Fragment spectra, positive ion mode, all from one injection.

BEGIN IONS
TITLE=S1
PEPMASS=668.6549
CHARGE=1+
668.656 69 precursor
651.647 24
650.646 83 C42H84NO3+ (loss of H2O)
632.636 14 C42H82NO2+ (loss of 2 H2O)
552.608 17 C37H78NO+
368.390 17 C24H50NO+
300.290 33 C18H38NO2+
282.280 51 C18H36NO+
265.277 13
264.269 52 C18H34N+
81.071 14 C6H9+
71.086 13 C5H11+
60.045 100 C2H6NO+
57.071 14 C4H9+
END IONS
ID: Likely the lipid Cer 42:0;O3 (C42H85NO4, [M+H]+). Retention time: 14.8 min.

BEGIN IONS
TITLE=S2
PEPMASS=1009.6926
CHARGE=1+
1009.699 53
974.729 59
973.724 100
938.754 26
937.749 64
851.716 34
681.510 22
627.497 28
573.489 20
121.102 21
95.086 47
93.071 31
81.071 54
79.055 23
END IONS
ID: Losses from the precursor: HCl to 973.724. Low-mass fragments fit 121.102 C9H13+, 95.086 C7H11+, 93.071 C7H9+, 81.071 C6H9+, 79.055 C6H7+. No formula scored well. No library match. Retention time: 14.8 min.

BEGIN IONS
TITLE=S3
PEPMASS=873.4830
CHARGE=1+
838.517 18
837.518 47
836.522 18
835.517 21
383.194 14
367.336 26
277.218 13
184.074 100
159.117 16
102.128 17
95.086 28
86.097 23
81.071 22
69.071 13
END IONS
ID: Low-mass fragments fit 159.117 C12H15+, 102.128 C6H16N+, 95.086 C7H11+, 86.097 C5H12N+, 81.071 C6H9+, 69.071 C5H9+. No formula scored well. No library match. Retention time: 14.7 min.

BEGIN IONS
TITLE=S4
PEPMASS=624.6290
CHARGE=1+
624.630 45 precursor
607.623 30
606.620 100 C40H80NO2+ (loss of H2O)
340.358 31 C22H46NO+
284.295 38 C18H38NO+
266.284 21 C18H36N+
256.263 14 C16H34NO+
132.138 13 C7H18NO+
95.086 23 C7H11+
88.113 17 C5H14N+
81.071 22 C6H9+
67.055 13 C5H7+
60.045 36 C2H6NO+
59.061 33
END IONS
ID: Likely the lipid Cer 40:0;O2 (C40H81NO3, [M+H]+). Retention time: 14.8 min.

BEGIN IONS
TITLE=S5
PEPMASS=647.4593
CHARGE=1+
647.461 100 precursor
630.618 13
441.293 16
347.177 17 C20H28O3P+
291.115 16 C16H20O3P+
262.253 43
235.052 19 C12H12O3P+
147.117 29 C11H15+
95.086 6 C7H11+
91.928 4
81.071 4 C6H9+
71.941 5
59.061 5
57.071 18 C4H9+
END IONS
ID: Likely formula C42H63O3P ([M+H]+, ion C42H64O3P+). Retention time: 14.7 min.
Structure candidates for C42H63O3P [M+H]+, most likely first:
- Irgafos 168, CC(C)(C)c1ccc(OP(Oc2ccc(C(C)(C)C)cc2C(C)(C)C)Oc2ccc(C(C)(C)C)cc2C(C)(C)C)c(C(C)(C)C)c1 (0.30)
- tris(3,5-ditert-butylphenyl) phosphite, CC(C)(C)c1cc(OP(Oc2cc(C(C)(C)C)cc(C(C)(C)C)c2)Oc2cc(C(C)(C)C)cc(C(C)(C)C)c2)cc(C(C)(C)C)c1 (0.04)
- tris[2-tert-butyl-4-(2-methylpropyl)phenyl] phosphite, CC(C)Cc1ccc(OP(Oc2ccc(CC(C)C)cc2C(C)(C)C)Oc2ccc(CC(C)C)cc2C(C)(C)C)c(C(C)(C)C)c1 (0.03)
- tris(2,5-ditert-butylphenyl) phosphite, CC(C)(C)c1ccc(C(C)(C)C)c(OP(Oc2cc(C(C)(C)C)ccc2C(C)(C)C)Oc2cc(C(C)(C)C)ccc2C(C)(C)C)c1 (0.03)
- other (0.60)

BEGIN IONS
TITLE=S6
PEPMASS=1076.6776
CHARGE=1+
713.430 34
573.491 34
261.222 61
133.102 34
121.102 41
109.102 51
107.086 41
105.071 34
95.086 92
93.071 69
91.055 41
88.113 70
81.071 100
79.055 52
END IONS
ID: Low-mass fragments fit 133.102 C10H13+, 121.102 C9H13+, 109.102 C8H13+, 107.086 C8H11+, 105.071 C8H9+, 95.086 C7H11+, 93.071 C7H9+, 91.055 C7H7+, 88.113 C5H14N+, 81.071 C6H9+, 79.055 C6H7+. Often a marker: 91.055 (benzyl or tropylium); isomers are possible. No formula scored well. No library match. Retention time: 14.7 min.

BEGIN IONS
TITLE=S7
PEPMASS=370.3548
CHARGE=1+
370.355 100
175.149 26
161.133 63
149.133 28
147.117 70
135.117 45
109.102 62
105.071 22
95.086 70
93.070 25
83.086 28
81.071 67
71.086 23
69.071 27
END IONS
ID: Ion formula C27H45+; adduct and structure open. The selected precursor is its M+1 isotope peak. Retention time: 14.8 min.

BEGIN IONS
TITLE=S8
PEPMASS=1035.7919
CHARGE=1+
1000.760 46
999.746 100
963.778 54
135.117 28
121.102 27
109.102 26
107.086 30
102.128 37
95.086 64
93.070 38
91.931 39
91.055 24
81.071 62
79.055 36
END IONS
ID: Losses from the precursor: H2O + NH3 to 1000.760. Low-mass fragments fit 135.117 C10H15+, 121.102 C9H13+, 109.102 C8H13+, 107.086 C8H11+, 102.128 C6H16N+, 95.086 C7H11+, 93.070 C7H9+, 91.055 C7H7+, 81.071 C6H9+, 79.055 C6H7+. Often a marker: 91.055 (benzyl or tropylium); isomers are possible. No formula scored well. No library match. Retention time: 14.8 min.

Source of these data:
Source: Homo sapiens
Instrument: Q-Exactive
Preparation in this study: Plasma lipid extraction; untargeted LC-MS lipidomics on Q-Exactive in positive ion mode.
Method: positive mode LC-MS, Q-Exactive
Material: plasma
Clinical group: normal control
Title: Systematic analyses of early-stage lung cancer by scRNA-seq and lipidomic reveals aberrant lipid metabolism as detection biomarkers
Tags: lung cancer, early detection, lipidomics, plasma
